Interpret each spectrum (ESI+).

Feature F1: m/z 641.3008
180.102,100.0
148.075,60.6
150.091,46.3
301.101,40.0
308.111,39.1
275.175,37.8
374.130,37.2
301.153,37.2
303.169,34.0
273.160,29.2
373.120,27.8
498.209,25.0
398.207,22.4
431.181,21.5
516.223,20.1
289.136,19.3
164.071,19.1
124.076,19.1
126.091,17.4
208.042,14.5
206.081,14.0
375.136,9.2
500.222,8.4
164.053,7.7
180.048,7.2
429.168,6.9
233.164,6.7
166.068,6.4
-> Fragments with one fitting formula: 150.091 C9H12NO+. No formula scored well. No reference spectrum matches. tR 4.4 min.

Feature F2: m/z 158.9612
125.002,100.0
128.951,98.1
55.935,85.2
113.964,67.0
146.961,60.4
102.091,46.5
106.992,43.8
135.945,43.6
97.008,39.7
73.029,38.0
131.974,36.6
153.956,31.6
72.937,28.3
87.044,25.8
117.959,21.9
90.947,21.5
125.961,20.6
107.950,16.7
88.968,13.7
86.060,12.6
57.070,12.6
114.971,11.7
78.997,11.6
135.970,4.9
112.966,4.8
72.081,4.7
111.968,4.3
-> Reads as inorganic or metal-containing ion. tR 4.5 min.

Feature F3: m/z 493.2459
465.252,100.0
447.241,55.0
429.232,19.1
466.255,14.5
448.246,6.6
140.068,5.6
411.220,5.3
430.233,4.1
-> Precursor loses CO to 465.252, CH2O2 to 447.241, CH2O2 + H2O to 429.232. Candidate ion formulas, none certain: C25H38N2O6P+ (score 0.17, explains 73%). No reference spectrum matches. tR 4.6 min.

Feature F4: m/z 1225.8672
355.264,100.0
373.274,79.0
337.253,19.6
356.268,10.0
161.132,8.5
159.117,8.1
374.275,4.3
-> Fragments with one fitting formula: 161.132 C12H17+, 159.117 C12H15+. No formula scored well. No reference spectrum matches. tR 4.6 min.

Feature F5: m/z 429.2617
429.261,100.0 precursor
123.055,8.2
81.070,4.5 C6H9+
95.085,2.5 C7H11+
136.112,2.4
93.070,2.2 C7H9+
123.117,2.1 C9H15+
411.290,2.0
131.085,2.0 C10H11+
107.085,1.9 C8H11+
119.086,1.6 C9H11+
105.070,1.5 C8H9+
69.070,1.4 C5H9+
145.102,1.4 C11H13+
147.117,1.3 C11H15+
213.761,1.3
147.081,1.2 C10H11O+
-> Likely formula C24H38O5 ([M+Na]+, ion C24H38NaO5+). This scan alone may not settle the call. tR 4.6 min.
Possible structures for C24H38O5 [M+Na]+ (probability): 3-Dehydrocholic acid, CC(CCC(=O)O)C1CCC2C3C(O)CC4CC(=O)CCC4(C)C3CC(O)C12C 0.21; 3alpha,6beta,7beta-Trihydroxy-5beta-chol-22-en-24-oic Acid, CC(C=CC(=O)O)C1CCC2C3C(O)C(O)C4CC(O)CCC4(C)C3CCC12C 0.05; something else 0.74

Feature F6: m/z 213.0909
135.044,100.0 C8H7O2+ loss of C6H6
213.091,93.7 precursor
149.940,41.7
107.049,35.6 C7H7O+
88.953,19.6
88.076,16.4
131.929,15.9
167.085,7.7 C13H11+ loss of CH2O2
91.054,7.3 C7H7+
145.043,6.7
93.070,5.8 C7H9+
135.116,5.3
84.960,5.2
121.029,5.0 C7H5O2+ loss of C7H8
81.070,4.8 C6H9+
107.086,4.7
79.054,4.6 C6H7+
-> [M+H]+ of C14H12O2; best candidate, uncertain: Pinosylvin, Oc1cc(O)cc(C=Cc2ccccc2)c1. Class: Stilbenes. tR 4.7 min.
Possible structures for C14H12O2 [M+H]+ (probability): Pinosylvin, Oc1cc(O)cc(C=Cc2ccccc2)c1 0.67; 4-[(E)-2-phenylethenyl]benzene-1,2-diol, Oc1ccc(C=Cc2ccccc2)cc1O 0.04; something else 0.29

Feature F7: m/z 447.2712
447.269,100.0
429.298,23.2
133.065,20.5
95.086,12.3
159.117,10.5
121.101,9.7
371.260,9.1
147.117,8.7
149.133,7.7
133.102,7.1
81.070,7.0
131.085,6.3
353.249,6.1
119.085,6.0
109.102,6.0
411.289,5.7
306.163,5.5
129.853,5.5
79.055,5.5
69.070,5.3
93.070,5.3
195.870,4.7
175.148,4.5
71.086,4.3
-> Fragments with one fitting formula: 159.117 C12H15+, 149.133 C11H17+, 147.117 C11H15+, 133.102 C10H13+, 131.085 C10H11+, 121.101 C9H13+, 119.085 C9H11+, 109.102 C8H13+, 95.086 C7H11+, 93.070 C7H9+, 81.070 C6H9+, 79.055 C6H7+, 71.086 C5H11+, 69.070 C5H9+. No formula scored well. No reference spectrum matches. tR 4.7 min.

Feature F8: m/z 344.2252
235.169,100.0 C15H23O2+
107.086,49.9 C8H11+
217.159,44.9 C15H21O+
177.073,42.8 C11H13S+
81.070,34.7 C6H9+
147.116,33.5 C11H15+
93.070,29.1 C7H9+
95.086,29.0 C7H11+
135.117,28.5 C10H15+
297.166,25.7
109.101,25.3 C8H13+
249.164,23.9
121.101,23.0 C9H13+
133.101,22.5 C10H13+
161.132,22.0 C12H17+
149.132,21.9 C11H17+
79.054,21.8 C6H7+
163.148,20.9 C12H19+
57.070,20.8 C4H9+
250.169,18.7
298.171,17.2
240.195,17.2 C14H26NO2+
105.070,16.8 C8H9+
83.086,16.7 C6H11+
119.085,15.8 C9H11+
129.070,15.7 C10H9+
98.984,15.2
235.148,9.7
-> Tentative composition C18H34NO3S+. This ion alone may not settle the call. tR 4.7 min.

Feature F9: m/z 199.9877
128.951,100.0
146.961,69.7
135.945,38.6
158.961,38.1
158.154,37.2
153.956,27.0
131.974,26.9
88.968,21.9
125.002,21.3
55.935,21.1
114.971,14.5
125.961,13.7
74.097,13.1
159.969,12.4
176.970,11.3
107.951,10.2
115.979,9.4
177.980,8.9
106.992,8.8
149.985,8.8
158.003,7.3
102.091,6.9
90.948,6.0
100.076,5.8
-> Reads as inorganic or metal-containing ion. tR 4.8 min.

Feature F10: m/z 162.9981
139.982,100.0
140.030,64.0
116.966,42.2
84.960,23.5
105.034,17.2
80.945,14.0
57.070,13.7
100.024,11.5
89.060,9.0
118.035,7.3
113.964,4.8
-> Reads as inorganic or metal-containing ion. tR 4.8 min.

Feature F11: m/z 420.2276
295.144,100.0 C18H19N2O2+
166.086,58.6 C9H12NO2+
130.065,23.2 C9H8N+
180.102,17.9 C10H14NO2+
296.147,15.1
291.170,12.1 C16H23N2O3+
303.169,4.8 C17H23N2O3+
-> Tentative composition C25H30N3O3+. tR 4.8 min.

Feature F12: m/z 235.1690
217.159,100.0 C15H21O+ loss of H2O
235.169,86.5 precursor
113.964,19.7
179.107,14.0 C11H15O2+ loss of C4H8
131.974,9.8
57.070,4.6 C4H9+
-> Composition C15H23O2+; not identified further. This scan alone may not settle the call. tR 4.9 min.

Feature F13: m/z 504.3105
504.311,100.0 precursor
440.312,28.1 C26H43NNaO3+ loss of CH4OS
132.102,26.8 C6H14NO2+
86.096,19.4 C5H12N+
145.100,6.7 C11H13+
157.085,6.2 C8H13O3+
97.065,6.1 C6H9O+
427.189,5.6
186.164,5.5
81.070,5.4 C6H9+
309.885,5.3
299.805,4.9
88.884,4.5
121.100,4.3 C9H13+
-> Likely formula C27H47NO4S ([M+Na]+, ion C27H47NNaO4S+). Class: Steroids and steroid derivatives. This ion alone may not settle the call. tR 5.0 min.

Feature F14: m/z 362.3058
362.305,100.0 precursor
91.054,39.2 C7H7+
270.242,17.5 C16H32NO2+ loss of C7H8
58.066,11.3 C3H8N+
81.070,10.7 C6H9+
57.070,10.5 C4H9+
109.101,9.1 C8H13+
145.101,7.1 C11H13+
95.086,6.7 C7H11+
67.055,6.7 C5H7+
302.219,5.7
329.682,5.6
173.843,5.3
83.071,5.3
119.086,4.8 C9H11+
71.049,4.7 C4H7O+
55.055,4.1 C4H7+
-> [M]+ of C23H40NO2; probably C[N+](C)(CCCCCCCCCCCCCC(=O)O)Cc1ccccc1 or a near isomer. Class: Benzene and substituted derivatives. tR 5.0 min.
Possible structures for C23H40NO2 [M]+ (probability): C[N+](C)(CCCCCCCCCCCCCC(=O)O)Cc1ccccc1 0.73; something else 0.27

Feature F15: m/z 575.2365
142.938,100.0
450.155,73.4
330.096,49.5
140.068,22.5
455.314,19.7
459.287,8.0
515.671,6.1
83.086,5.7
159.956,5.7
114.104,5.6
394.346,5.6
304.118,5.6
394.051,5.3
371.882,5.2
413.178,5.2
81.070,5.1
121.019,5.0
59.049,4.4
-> Fragments with one fitting formula: 83.086 C6H11+, 81.070 C6H9+. No formula scored well. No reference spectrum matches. tR 5.0 min.

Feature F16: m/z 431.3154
413.309,100.0
159.116,78.5 C12H15+
133.101,66.8 C10H13+
95.086,50.6 C7H11+
161.133,32.3 C12H17+
147.117,29.2 C11H15+
81.070,29.1 C6H9+
395.298,28.7
199.147,27.2 C15H19+
145.101,26.9 C11H13+
121.101,23.8 C9H13+
189.164,23.4 C14H21+
93.070,23.0 C7H9+
185.132,22.9 C14H17+
135.116,22.0 C10H15+
173.133,22.0 C13H17+
157.102,21.8 C12H13+
109.101,21.4 C8H13+
105.070,21.1 C8H9+
107.086,21.0 C8H11+
157.086,19.5 C8H13O3+
67.054,19.0 C5H7+
171.117,18.0 C13H15+
213.164,17.9 C16H21+
119.086,16.2 C9H11+
109.065,15.3 C7H9O+
55.055,15.0 C4H7+
-> Composition C27H43O4+; not identified further. Class: Steroids and steroid derivatives. tR 5.1 min.

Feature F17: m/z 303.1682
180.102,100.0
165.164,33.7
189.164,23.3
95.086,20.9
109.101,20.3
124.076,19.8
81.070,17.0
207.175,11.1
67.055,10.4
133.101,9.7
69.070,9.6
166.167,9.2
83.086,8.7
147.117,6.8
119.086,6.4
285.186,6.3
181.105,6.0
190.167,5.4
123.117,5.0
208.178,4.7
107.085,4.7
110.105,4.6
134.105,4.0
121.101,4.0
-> Fragments with one fitting formula: 165.164 C12H21+, 147.117 C11H15+, 133.101 C10H13+, 124.076 C7H10NO+, 119.086 C9H11+, 109.101 C8H13+, 95.086 C7H11+, 83.086 C6H11+, 81.070 C6H9+, 69.070 C5H9+, 67.055 C5H7+. No formula scored well. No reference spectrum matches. tR 5.1 min.

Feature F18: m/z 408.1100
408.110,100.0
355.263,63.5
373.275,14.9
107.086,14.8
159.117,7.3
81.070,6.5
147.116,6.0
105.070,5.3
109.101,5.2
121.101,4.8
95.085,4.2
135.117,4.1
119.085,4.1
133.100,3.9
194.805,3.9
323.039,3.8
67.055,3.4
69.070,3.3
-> Composition C18H19N5NaO3S+; not identified further. This ion alone may not settle the call. tR 5.1 min.

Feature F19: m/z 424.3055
353.248,100.0 C24H33O2+ loss of H9NO3
371.258,83.1 C24H35O3+ loss of 2 H2O + NH3
335.237,29.2 C24H31O+ loss of H11NO4
389.270,18.1 C24H37O4+ loss of H2O + NH3
283.205,9.4
90.977,9.2
372.260,8.7
107.086,6.7 C8H11+
354.251,6.6
121.101,5.9 C9H13+
270.725,5.2
397.468,5.2
171.117,5.1 C13H15+
82.866,5.0
147.118,4.9 C11H15+
369.757,4.8
119.086,4.7 C9H11+
275.923,4.4
137.845,4.3
274.894,4.2
95.085,4.1 C7H11+
145.101,4.1 C11H13+
-> Likely formula C24H38O5 ([M+NH4]+, ion C24H42NO5+). Class: Steroids and steroid derivatives. tR 5.3 min.
Possible structures for C24H38O5 [M+NH4]+ (probability): 7-Ketodeoxycholic acid, CC(CCC(=O)O)C1CCC2C3C(=O)CC4CC(O)CCC4(C)C3CC(O)C12C 0.30; CC(CCC(=O)O)C1CCC2C3C(O)CC4CC(O)CCC4(C)C3C(=O)CC12C 0.04; something else 0.66

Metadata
Species: Mus musculus
Instrument: Q Exactive
Preparation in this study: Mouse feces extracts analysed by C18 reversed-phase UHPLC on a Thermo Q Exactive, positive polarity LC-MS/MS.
Material: feces
Medium: high-fat diet
Genotype: Fpr1 knockout
Title: SEED - Fpr1
